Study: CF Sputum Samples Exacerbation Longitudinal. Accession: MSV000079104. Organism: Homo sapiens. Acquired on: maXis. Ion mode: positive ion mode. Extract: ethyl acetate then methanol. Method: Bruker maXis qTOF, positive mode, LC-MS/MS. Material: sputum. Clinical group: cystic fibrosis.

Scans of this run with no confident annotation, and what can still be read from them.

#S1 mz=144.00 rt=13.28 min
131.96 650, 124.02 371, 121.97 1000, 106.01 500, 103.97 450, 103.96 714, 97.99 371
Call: Reads as inorganic or metal-containing ion. A better scan would help confirm this.

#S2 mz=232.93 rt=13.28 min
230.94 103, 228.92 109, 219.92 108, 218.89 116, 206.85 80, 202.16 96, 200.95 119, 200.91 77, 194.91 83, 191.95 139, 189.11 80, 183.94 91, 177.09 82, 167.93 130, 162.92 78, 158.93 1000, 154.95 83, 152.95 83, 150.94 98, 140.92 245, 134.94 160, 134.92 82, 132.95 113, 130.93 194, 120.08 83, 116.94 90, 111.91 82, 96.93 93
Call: Reads as inorganic or metal-containing ion.

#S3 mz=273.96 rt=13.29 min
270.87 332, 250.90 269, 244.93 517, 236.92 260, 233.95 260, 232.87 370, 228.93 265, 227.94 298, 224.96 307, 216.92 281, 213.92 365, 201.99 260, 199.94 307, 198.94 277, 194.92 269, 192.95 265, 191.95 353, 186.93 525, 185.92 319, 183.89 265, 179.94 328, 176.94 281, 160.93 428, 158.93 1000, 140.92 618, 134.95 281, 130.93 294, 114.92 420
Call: Reads as inorganic or metal-containing ion.

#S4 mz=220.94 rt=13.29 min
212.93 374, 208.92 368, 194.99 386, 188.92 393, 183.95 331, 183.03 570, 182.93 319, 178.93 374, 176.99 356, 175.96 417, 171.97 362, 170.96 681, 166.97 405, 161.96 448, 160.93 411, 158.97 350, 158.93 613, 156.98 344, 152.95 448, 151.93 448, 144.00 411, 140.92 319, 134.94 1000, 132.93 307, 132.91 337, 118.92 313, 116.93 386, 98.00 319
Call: Reads as inorganic or metal-containing ion.

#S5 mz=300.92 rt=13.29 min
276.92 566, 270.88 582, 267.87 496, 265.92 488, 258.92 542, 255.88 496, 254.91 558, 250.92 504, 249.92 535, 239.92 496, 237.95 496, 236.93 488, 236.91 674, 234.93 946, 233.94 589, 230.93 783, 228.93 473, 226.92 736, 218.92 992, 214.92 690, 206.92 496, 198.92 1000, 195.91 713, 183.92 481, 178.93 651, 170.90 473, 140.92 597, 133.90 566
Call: Reads as inorganic or metal-containing ion.

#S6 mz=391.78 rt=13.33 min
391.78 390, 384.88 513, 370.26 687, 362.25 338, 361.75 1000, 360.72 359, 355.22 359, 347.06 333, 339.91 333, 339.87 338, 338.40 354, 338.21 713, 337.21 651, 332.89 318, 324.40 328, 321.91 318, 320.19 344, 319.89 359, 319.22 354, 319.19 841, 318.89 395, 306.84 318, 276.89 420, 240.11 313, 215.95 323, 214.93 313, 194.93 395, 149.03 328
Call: Reads as inorganic or metal-containing ion.

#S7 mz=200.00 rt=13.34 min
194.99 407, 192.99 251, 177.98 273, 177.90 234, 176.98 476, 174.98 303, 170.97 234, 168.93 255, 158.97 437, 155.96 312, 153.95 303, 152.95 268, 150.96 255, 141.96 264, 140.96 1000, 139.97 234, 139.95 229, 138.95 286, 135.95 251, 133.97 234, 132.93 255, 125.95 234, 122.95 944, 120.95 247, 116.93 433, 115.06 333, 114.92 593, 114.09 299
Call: Reads as inorganic or metal-containing ion.

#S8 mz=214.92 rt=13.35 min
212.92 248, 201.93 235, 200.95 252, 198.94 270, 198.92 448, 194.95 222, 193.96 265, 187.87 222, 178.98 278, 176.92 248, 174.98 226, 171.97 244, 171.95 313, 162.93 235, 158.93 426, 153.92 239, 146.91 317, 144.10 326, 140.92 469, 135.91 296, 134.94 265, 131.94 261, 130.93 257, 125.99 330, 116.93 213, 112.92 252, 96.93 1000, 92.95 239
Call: Reads as inorganic or metal-containing ion.

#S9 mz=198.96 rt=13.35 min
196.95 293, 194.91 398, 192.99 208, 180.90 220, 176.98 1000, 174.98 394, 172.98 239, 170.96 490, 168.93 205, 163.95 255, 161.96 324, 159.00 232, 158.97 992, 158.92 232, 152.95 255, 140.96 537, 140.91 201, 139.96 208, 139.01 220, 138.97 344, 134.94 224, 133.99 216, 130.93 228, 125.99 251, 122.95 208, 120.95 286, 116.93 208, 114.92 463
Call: Reads as inorganic or metal-containing ion.

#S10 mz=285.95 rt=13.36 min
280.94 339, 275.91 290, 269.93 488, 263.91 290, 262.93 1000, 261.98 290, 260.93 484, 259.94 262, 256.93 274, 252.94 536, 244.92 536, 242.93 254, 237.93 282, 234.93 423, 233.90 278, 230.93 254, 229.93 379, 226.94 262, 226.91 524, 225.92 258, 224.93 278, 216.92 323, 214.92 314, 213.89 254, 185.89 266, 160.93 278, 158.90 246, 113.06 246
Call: Reads as inorganic or metal-containing ion.

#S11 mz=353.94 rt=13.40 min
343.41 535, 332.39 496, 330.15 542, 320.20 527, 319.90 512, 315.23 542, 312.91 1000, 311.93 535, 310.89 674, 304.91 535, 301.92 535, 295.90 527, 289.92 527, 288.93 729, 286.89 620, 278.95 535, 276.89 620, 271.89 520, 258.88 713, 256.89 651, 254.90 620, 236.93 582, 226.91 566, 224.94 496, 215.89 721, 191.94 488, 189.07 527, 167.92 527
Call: Reads as inorganic or metal-containing ion.

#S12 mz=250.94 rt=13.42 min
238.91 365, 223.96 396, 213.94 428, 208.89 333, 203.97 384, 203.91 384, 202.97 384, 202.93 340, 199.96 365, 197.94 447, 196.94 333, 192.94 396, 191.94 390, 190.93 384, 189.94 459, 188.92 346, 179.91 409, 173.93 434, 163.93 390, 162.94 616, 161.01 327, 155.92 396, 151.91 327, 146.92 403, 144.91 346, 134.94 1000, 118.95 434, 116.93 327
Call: Reads as inorganic or metal-containing ion.

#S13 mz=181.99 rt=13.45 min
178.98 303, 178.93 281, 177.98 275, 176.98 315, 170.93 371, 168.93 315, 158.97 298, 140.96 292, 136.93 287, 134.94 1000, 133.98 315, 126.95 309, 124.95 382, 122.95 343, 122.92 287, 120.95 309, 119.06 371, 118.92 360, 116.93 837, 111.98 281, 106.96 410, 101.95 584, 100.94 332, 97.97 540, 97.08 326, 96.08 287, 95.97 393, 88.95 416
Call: Reads as inorganic or metal-containing ion.

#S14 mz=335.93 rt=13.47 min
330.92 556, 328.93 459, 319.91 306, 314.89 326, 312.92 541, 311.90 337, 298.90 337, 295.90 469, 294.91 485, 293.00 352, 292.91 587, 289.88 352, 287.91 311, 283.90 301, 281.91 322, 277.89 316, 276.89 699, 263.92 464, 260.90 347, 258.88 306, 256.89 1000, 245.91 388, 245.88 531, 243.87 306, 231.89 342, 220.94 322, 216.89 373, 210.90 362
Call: Reads as inorganic or metal-containing ion.

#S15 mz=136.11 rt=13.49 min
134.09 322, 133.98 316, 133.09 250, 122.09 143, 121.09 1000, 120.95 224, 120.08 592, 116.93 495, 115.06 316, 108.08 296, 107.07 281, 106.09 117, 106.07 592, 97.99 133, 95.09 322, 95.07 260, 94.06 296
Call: Ion formula C9H14N+; adduct and structure open. A better scan would help confirm this.

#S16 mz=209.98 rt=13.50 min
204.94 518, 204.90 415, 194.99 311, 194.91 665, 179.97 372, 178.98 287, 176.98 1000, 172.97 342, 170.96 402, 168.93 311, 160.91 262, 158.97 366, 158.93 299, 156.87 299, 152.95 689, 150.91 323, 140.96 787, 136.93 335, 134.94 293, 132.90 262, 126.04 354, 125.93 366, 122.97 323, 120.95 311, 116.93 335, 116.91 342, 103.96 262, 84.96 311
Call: Reads as inorganic or metal-containing ion.

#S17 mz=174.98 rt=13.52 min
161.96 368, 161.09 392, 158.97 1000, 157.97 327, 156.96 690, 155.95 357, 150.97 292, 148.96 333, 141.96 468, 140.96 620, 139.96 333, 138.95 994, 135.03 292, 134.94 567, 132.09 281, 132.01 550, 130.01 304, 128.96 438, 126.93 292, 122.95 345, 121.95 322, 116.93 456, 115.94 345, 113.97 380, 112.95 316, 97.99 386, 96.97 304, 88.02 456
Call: Reads as inorganic or metal-containing ion.

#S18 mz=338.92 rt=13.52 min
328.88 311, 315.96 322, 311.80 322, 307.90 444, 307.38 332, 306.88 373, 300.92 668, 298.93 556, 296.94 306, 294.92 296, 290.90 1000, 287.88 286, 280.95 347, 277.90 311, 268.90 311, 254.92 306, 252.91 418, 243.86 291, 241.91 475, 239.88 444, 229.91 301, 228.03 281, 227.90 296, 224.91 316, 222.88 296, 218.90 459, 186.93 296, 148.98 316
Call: Reads as inorganic or metal-containing ion.

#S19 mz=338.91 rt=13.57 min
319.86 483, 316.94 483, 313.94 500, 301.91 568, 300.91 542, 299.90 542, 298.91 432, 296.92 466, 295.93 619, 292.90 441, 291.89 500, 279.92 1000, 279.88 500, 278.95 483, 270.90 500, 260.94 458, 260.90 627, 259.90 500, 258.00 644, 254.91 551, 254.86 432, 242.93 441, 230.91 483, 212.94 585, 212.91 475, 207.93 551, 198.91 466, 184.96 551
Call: Reads as inorganic or metal-containing ion.
